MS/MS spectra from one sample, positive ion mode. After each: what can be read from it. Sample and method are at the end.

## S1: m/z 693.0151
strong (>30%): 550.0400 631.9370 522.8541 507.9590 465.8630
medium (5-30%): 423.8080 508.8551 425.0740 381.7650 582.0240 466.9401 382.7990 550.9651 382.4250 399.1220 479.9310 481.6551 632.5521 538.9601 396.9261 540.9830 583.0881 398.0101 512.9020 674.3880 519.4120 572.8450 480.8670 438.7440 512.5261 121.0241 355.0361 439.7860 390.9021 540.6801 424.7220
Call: Reads as inorganic or metal-containing ion. Observed at 2090 s.

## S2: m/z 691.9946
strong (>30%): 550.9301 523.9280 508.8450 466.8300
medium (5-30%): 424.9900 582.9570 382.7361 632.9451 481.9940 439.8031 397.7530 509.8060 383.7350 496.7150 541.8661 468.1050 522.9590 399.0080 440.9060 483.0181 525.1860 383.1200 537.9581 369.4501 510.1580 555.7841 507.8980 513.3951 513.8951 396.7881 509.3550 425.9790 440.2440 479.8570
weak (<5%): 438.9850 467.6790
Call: Reads as inorganic or metal-containing ion. Observed at 2090 s.

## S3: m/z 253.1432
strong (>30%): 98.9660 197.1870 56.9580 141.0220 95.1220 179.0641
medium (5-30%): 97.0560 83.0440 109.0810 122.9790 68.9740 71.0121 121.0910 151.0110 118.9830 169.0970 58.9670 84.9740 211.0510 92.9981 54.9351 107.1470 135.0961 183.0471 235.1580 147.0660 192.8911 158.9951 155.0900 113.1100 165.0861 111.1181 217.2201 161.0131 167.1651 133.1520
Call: No confident match or formula. Observed at 2090 s.

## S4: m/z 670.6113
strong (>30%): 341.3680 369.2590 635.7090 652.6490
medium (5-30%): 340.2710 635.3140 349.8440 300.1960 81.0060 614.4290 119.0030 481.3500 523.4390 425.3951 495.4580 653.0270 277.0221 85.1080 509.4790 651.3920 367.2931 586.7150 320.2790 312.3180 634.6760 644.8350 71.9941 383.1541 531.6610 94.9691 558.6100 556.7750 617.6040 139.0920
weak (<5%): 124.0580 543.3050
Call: Tentative composition C42H81NNaO3+. This ion alone may not settle the call. Observed at 2090 s.

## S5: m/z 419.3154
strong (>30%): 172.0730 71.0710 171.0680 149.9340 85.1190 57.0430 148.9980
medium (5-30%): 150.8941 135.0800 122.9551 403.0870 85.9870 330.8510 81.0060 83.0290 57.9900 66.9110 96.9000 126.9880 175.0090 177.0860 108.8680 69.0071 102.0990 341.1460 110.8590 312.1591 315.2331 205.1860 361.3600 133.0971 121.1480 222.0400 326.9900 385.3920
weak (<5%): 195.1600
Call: Tentative composition C26H43O4+. Some main peaks are unassigned, so the spectrum may be mixed. Observed at 2090 s.

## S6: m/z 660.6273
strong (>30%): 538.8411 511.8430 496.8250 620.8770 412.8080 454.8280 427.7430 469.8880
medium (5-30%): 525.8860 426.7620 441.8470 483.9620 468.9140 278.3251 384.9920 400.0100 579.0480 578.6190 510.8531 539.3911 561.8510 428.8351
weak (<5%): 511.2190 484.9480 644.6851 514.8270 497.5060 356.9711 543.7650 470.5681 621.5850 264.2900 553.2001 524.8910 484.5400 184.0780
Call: Reads as inorganic or metal-containing ion. Observed at 2092 s.

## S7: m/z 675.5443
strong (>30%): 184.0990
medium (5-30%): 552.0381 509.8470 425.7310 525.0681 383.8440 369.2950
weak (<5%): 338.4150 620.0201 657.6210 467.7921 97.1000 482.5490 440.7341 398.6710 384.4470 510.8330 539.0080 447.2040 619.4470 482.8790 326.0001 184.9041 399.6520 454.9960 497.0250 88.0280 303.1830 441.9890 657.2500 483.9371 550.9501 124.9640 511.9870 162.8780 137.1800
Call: Tentative composition C37H76N2O6P+. Observed at 2093 s.
Assigned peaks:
  m/z 184.0990 C12H12N2+•

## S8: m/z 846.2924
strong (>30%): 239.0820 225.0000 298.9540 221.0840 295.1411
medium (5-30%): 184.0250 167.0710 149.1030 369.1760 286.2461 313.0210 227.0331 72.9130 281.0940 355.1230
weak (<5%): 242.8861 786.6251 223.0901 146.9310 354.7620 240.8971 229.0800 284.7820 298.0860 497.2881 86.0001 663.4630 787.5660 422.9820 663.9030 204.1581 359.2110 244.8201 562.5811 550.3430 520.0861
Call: Reads as siloxane background ion. This scan alone may not settle the call. Observed at 2093 s.

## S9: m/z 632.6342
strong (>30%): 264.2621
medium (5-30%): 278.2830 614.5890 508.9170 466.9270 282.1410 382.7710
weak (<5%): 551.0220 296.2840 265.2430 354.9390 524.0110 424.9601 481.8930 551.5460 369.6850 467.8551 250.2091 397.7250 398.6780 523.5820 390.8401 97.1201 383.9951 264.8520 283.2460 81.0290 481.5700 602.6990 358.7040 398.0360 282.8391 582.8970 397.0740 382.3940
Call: Tentative composition C42H82NO2+. Some main peaks are unassigned, so the spectrum may be mixed. Observed at 2093 s.

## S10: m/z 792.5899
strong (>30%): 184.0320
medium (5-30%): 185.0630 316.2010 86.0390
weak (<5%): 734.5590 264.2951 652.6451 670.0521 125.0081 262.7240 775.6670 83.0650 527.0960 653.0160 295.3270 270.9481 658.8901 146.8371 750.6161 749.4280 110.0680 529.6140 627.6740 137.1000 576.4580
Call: Tentative composition C46H83NO7P+. Observed at 2094 s.

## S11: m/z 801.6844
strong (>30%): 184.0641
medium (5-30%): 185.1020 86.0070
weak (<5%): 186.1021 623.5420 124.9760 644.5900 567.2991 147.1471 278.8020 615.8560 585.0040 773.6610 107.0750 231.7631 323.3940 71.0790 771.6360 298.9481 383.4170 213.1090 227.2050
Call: Tentative composition C46H94N2O6P+. This scan alone may not settle the call. Observed at 2094 s.

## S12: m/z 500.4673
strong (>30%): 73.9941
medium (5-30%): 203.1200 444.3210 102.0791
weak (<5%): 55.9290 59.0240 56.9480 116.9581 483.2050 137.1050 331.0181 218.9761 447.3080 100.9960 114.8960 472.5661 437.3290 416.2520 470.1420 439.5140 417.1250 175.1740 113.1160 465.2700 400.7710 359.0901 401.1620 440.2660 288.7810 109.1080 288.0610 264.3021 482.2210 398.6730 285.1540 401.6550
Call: Tentative composition C30H62NO4+. Some main peaks are unassigned, so the spectrum may be mixed. Observed at 2094 s.

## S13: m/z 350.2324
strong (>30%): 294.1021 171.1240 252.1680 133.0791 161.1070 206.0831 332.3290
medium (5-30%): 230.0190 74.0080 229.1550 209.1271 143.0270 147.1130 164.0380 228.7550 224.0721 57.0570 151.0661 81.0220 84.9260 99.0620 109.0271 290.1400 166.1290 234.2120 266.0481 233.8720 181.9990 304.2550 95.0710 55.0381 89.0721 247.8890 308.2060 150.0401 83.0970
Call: Tentative composition C20H32NO4+. Some main peaks are unassigned, so the spectrum may be mixed. Observed at 2094 s.

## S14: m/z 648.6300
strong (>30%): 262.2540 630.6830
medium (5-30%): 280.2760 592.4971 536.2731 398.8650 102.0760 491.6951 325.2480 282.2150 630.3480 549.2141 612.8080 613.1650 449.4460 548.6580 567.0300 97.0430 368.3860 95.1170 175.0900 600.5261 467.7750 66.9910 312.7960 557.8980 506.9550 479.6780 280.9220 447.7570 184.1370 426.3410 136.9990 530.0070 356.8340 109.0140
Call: Tentative composition C42H82NO3+. Observed at 2095 s.

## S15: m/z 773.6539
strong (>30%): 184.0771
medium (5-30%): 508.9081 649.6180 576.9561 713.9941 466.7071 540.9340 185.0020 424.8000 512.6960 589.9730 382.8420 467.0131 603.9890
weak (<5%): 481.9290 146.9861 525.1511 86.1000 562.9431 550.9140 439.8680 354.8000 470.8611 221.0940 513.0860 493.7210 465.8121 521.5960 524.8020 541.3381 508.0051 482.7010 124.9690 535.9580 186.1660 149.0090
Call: Tentative composition C44H90N2O6P+. Observed at 2096 s.

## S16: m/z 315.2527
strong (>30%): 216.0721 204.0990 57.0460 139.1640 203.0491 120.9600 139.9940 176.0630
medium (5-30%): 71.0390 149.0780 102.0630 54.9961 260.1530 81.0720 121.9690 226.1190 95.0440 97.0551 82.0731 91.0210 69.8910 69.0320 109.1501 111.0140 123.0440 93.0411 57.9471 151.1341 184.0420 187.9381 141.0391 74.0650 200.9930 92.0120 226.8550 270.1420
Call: Ion formula C18H35O4+; adduct and structure open. This scan alone may not settle the call. Some main peaks are unassigned, so the spectrum may be mixed. Observed at 2096 s.

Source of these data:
Species: Homo sapiens
MS platform: Orbitrap Eclipse
Method: MS/MS in quadrupole linear ion trap
Material: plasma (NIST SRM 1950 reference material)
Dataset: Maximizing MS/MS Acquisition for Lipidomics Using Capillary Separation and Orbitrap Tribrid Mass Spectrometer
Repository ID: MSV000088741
